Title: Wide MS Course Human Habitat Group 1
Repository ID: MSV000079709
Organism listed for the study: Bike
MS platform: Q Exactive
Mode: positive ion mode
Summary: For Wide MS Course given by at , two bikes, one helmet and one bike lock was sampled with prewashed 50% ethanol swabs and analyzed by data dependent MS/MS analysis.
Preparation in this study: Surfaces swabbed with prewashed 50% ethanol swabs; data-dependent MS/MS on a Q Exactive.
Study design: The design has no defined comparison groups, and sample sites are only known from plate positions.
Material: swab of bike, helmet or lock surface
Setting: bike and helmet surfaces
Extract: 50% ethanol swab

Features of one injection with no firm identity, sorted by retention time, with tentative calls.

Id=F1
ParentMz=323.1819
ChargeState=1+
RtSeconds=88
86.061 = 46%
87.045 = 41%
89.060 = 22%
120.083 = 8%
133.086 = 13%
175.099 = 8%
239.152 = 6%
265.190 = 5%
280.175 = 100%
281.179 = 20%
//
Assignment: Fragments with one fitting formula: 89.060 C4H9O2+, 87.045 C4H7O2+, 86.061 C4H8NO+. No formula scored well. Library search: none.

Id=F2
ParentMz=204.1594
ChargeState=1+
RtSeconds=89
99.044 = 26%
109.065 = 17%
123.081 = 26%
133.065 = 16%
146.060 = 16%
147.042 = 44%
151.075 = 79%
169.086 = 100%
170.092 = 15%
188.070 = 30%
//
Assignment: Best ion formula, uncertain: C10H22NO3+. Much of the strong signal is not assigned to this ion.

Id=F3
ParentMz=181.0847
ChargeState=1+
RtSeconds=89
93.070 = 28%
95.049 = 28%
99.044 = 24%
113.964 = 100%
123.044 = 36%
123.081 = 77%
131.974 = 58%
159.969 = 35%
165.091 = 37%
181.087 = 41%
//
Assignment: Best ion formula, uncertain: C10H13O3+.

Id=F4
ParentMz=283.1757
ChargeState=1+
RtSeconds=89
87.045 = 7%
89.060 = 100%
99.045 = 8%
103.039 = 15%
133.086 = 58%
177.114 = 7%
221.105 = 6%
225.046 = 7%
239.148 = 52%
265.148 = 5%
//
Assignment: Likely Hexaethylene glycol, OCCOCCOCCOCCOCCOCCO (C12H26O7, [M+H]+). Class: Organooxygen compounds.
Structure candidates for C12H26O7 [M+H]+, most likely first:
  Hexaethylene glycol, OCCOCCOCCOCCOCCOCCO 0.71
  something else 0.29

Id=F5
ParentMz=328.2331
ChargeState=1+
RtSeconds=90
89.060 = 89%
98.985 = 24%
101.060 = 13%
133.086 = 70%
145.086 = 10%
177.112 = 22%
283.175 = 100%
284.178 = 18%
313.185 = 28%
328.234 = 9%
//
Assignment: Tentatively CCOCCOCCOCCOCCOCCOCCO (C14H30O7, [M+NH4]+). Class: Organooxygen compounds. This scan alone may not settle the call.
Structure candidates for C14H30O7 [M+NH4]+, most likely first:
  CCOCCOCCOCCOCCOCCOCCO 0.55
  something else 0.45

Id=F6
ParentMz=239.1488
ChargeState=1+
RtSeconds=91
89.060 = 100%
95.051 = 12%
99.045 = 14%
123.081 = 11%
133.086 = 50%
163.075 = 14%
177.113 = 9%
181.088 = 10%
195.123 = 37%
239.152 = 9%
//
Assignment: [M+H]+ of C10H22O6; a weak lead is pentaethylene glycol, OCCOCCOCCOCCOCCO or something close to it.
Structure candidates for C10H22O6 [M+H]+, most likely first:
  pentaethylene glycol, OCCOCCOCCOCCOCCO 0.43
  something else 0.57

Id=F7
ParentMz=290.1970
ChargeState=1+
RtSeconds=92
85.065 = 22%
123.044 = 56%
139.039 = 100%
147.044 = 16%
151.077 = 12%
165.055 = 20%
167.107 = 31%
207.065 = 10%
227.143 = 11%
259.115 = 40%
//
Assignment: Fragments with one fitting formula: 85.065 C5H9O+. No formula scored well. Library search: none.

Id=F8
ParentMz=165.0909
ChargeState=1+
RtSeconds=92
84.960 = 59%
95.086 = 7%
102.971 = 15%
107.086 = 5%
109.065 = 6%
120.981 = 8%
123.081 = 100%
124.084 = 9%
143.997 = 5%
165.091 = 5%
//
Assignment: Losses from the precursor: C2H2O to 123.081. Ion C10H13O2+, likely [M+H]+ of C10H12O2; structure open.

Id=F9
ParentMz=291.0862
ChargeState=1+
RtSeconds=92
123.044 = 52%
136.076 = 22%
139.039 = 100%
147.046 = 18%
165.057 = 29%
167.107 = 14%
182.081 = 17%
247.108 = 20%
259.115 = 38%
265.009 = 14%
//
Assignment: Likely epicatechin, Oc1cc(O)c2c(c1)OC(c1ccc(O)c(O)c1)C(O)C2 (C15H14O6, [M+H]+).

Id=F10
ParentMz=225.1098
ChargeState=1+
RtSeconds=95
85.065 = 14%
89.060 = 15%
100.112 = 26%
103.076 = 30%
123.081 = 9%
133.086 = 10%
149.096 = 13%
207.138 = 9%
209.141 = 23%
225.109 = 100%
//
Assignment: Ion C10H18NaO4+, likely [M+Na]+ of C10H18O4; structure open.

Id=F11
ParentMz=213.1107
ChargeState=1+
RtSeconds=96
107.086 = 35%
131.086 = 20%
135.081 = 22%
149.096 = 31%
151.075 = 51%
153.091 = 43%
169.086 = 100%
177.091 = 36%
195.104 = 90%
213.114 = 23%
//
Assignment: Losses from the precursor: 2 H2O to 177.091, C2H4O2 to 153.091, CH2O2 + H2O to 149.096. Fragments with one fitting formula: 149.096 C10H13O+, 135.081 C9H11O+, 107.086 C8H11+. No formula scored well. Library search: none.

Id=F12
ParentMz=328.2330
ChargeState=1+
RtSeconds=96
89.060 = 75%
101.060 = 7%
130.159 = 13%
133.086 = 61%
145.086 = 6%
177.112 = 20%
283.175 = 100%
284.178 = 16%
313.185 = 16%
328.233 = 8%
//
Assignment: Losses from the precursor: C2H7N to 283.175. Tentatively CCOCCOCCOCCOCCOCCOCCO (C14H30O7, [M+NH4]+). Class: Organooxygen compounds.
Structure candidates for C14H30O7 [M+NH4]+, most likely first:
  CCOCCOCCOCCOCCOCCOCCO 0.60
  something else 0.40

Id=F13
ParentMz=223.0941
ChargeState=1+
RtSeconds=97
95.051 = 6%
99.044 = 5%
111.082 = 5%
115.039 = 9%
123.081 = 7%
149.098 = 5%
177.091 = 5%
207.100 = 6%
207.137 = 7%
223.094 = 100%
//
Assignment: The ion is C10H16NaO4+. This scan alone may not settle the call.

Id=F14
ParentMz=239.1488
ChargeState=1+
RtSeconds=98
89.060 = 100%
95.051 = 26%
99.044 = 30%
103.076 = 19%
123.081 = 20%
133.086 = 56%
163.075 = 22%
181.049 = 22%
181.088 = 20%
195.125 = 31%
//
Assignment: Ion C10H23O6+, likely [M+H]+ of C10H22O6; structure open.

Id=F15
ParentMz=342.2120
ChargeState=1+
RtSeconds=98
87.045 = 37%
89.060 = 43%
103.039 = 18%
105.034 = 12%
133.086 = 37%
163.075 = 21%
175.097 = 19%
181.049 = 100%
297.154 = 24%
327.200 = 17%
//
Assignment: Losses from the precursor: C2H7N to 297.154. Best ion formula, uncertain: C14H32NO8+.
